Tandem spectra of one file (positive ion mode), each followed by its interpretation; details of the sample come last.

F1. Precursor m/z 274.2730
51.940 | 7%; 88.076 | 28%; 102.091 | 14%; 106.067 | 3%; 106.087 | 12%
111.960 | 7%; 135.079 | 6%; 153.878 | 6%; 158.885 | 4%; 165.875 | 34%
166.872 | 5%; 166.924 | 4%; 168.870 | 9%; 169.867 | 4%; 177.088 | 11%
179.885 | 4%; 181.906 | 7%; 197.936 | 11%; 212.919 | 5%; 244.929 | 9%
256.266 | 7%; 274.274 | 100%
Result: Tentative composition C16H36NO2+. Retention 18.3 min.

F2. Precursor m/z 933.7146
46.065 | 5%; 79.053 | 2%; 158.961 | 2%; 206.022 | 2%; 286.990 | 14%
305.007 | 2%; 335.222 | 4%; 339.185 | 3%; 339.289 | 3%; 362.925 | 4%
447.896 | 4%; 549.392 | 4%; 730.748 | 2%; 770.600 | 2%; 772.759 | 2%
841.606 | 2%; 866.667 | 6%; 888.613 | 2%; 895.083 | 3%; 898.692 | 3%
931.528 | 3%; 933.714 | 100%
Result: Low-mass fragments fit 79.053 C6H7+, 46.065 C2H8N+. No confident formula. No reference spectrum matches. Retention 18.1 min.

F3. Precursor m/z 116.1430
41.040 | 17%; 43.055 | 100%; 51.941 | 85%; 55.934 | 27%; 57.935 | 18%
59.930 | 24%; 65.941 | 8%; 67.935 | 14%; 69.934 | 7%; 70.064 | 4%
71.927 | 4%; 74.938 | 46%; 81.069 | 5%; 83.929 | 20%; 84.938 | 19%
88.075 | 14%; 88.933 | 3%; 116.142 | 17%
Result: Tentative composition C7H18N+. This spectrum alone may not be enough to confirm it. Some main peaks are unassigned, so the spectrum may be mixed. Retention 17.9 min.

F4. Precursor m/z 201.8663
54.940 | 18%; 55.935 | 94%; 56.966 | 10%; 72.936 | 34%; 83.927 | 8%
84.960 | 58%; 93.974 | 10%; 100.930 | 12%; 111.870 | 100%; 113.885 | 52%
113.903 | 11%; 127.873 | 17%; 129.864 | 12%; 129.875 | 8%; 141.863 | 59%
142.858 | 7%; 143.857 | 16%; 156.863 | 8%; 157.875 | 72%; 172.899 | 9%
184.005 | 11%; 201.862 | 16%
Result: Likely inorganic or metal-containing ion. Retention 19.1 min.

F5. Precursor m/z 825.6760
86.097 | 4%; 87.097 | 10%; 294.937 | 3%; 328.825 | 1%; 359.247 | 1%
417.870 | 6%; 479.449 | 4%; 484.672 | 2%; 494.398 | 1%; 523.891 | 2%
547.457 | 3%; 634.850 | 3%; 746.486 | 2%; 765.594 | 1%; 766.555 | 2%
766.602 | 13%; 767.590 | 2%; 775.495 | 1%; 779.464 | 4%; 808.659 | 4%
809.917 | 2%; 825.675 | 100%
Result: Losses from the precursor: C3H9N to 766.602. Low-mass fragments fit 86.097 C5H12N+. Commonly read as 86.097 (leucine or isoleucine immonium), though other structures fit. No confident formula. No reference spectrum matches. Retention 17.5 min.

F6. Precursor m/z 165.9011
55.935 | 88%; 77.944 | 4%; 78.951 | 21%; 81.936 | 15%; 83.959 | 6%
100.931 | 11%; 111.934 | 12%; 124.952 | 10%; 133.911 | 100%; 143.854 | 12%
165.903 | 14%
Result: Likely inorganic or metal-containing ion. Retention 19.1 min.

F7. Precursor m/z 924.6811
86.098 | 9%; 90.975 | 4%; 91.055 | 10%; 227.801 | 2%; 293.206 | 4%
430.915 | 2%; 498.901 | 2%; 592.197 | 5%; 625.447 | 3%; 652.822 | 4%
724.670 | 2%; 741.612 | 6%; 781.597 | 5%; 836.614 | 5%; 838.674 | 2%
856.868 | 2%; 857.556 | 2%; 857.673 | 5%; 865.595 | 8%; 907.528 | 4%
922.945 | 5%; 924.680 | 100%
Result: Losses from the precursor: C3H2O3 to 838.674. Low-mass fragments fit 91.055 C7H7+. Commonly read as 91.055 (benzyl or tropylium), though other structures fit. No confident formula. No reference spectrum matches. Retention 17.8 min.

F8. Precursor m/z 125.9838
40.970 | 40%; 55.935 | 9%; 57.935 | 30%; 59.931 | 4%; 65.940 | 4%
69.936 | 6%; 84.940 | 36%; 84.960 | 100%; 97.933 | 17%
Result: Likely inorganic or metal-containing ion. Retention 18.8 min.

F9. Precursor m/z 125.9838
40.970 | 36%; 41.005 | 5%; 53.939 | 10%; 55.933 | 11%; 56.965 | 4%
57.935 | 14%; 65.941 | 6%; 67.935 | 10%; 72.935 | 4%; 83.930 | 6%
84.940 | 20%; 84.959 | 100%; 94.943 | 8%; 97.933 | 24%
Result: Likely inorganic or metal-containing ion. Retention 18.8 min.

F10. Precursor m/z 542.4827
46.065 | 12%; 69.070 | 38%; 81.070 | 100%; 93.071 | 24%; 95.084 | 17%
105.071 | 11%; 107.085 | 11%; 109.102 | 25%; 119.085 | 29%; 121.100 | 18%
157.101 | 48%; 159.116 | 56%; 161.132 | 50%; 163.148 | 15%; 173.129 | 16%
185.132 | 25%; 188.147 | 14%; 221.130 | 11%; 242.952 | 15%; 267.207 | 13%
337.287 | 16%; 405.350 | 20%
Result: Low-mass fragments fit 163.148 C12H19+, 161.132 C12H17+, 159.116 C12H15+, 157.101 C12H13+, 119.085 C9H11+, 107.085 C8H11+, 81.070 C6H9+, 69.070 C5H9+, 46.065 C2H8N+. No confident formula. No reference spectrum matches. Retention 18.5 min.

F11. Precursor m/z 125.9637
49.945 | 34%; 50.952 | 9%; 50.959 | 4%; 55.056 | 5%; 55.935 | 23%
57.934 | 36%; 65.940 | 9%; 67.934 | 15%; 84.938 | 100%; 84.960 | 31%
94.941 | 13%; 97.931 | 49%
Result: Likely inorganic or metal-containing ion. Retention 18.1 min.

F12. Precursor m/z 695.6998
46.066 | 10% <C2H8N+>; 59.046 | 7%; 100.112 | 8% <C6H14N+>; 117.090 | 3%; 173.152 | 10% <C10H21O2+>
212.207 | 8%; 248.244 | 7%; 264.270 | 37%; 282.279 | 7% <C18H36NO+>; 369.351 | 11% <C27H45+>
381.315 | 3%; 614.621 | 10% <C42H80NO+>; 632.633 | 100% <C42H82NO2+>; 633.630 | 23% <C41H81N2O2+>; 677.637 | 6%
Result: C44H91N2O3+; most likely C44H87NO3 as [M+NH4]+. No structure assigned. Retention 18.1 min.

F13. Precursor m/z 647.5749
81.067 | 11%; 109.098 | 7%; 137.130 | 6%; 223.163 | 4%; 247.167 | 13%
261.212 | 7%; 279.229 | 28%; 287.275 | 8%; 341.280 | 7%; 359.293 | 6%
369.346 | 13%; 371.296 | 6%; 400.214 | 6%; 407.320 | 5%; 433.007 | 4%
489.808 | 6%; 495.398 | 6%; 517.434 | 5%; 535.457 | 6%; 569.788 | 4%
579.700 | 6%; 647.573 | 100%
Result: Tentative composition C45H75O2+. Retention 17.5 min.

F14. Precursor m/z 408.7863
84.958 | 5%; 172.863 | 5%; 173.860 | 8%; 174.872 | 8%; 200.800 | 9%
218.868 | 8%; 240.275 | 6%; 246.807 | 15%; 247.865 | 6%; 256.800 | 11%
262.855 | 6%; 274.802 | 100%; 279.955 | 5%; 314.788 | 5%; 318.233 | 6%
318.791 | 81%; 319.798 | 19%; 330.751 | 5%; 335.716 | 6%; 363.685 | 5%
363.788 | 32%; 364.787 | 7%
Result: Likely inorganic or metal-containing ion. Retention 19.1 min.

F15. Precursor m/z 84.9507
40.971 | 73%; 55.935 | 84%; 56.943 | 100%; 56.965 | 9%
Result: Likely inorganic or metal-containing ion. Retention 19.0 min.

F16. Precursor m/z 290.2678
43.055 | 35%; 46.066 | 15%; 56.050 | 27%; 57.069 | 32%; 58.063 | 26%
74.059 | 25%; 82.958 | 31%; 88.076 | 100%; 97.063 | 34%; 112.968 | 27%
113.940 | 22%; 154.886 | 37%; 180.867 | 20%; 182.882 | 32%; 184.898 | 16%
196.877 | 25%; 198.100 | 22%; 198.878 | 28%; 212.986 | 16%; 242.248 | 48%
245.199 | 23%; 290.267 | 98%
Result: Low-mass fragments fit 88.076 C4H10NO+, 74.059 C3H8NO+, 57.069 C4H9+, 56.050 C3H6N+, 43.055 C3H7+. No confident formula. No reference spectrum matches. Retention 17.9 min.

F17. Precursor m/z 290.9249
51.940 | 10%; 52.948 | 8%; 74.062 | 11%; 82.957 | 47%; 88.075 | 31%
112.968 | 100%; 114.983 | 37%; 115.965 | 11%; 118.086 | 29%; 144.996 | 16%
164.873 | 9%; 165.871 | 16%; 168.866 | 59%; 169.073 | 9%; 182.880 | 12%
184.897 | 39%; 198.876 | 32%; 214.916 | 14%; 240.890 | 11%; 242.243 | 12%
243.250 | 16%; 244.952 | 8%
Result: Low-mass fragments fit 88.075 C4H10NO+. No confident formula. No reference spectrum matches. Retention 17.8 min.

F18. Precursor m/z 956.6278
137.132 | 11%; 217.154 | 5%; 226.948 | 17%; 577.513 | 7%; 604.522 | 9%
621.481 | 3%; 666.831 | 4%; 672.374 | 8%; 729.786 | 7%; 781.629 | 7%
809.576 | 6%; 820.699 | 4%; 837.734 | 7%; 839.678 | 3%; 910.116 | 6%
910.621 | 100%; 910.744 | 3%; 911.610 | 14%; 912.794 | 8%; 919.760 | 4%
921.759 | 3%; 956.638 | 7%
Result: Losses from the precursor: CH2O2 to 910.621. Low-mass fragments fit 137.132 C10H17+. No confident formula. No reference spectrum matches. Retention 17.7 min.

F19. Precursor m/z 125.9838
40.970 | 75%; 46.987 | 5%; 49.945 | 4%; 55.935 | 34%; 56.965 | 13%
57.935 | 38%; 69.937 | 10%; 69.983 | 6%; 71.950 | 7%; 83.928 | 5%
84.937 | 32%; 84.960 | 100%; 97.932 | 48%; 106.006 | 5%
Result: Likely inorganic or metal-containing ion. Retention 18.8 min.

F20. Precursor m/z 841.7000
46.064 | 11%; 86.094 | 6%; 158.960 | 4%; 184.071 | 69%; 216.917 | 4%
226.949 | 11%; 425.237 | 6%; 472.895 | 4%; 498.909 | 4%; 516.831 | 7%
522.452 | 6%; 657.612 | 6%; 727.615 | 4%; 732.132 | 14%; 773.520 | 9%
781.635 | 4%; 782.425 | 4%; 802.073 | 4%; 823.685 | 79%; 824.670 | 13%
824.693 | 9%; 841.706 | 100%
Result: Losses from the precursor: NH3 to 824.670, H2O to 823.685. Low-mass fragments fit 46.064 C2H8N+. No confident formula. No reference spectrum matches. Retention 17.7 min.

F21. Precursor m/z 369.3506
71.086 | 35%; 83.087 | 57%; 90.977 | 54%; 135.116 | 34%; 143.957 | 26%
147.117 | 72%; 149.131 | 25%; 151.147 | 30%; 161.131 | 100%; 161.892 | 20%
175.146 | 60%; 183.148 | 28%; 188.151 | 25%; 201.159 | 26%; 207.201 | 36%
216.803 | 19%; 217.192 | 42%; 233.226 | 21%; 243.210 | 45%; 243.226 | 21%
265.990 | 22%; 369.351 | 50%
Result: Tentative composition C27H45+. Retention 18.7 min.

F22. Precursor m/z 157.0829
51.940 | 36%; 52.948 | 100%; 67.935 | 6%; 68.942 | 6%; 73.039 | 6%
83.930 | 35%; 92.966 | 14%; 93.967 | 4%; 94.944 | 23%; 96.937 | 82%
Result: Likely inorganic or metal-containing ion. Retention 18.2 min.

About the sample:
Sample origin: Homo sapiens
Acquired on: 6545 Q-TOF LC/MS
Sample: method: reversed-phase LC; dose: 5 uL injection
Title: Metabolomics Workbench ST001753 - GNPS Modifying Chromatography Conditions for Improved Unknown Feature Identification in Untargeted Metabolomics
Tags: GNPS
Repository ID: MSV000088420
